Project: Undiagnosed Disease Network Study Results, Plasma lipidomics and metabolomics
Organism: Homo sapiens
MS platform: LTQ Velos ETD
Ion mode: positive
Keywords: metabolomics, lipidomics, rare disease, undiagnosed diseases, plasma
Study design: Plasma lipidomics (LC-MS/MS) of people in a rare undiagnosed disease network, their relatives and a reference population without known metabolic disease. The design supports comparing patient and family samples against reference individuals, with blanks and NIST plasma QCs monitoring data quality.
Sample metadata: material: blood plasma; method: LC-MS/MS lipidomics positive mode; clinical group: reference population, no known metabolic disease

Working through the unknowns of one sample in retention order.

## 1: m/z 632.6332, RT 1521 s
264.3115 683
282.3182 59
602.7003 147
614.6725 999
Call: Composition C42H82NO2+; not identified further. This scan alone may not settle the call. Some main peaks are unassigned, so the spectrum may be mixed.

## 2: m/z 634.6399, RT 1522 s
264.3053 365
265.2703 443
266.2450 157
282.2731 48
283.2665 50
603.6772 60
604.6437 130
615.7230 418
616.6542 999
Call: Composition C42H82NO2+; not identified further. What was isolated is the M+2 isotope of that ion.

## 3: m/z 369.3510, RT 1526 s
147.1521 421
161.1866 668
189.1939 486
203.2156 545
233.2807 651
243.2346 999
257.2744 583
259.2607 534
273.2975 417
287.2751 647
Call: Composition C27H45+; not identified further. This scan alone may not settle the call. Some main peaks are unassigned, so the spectrum may be mixed.
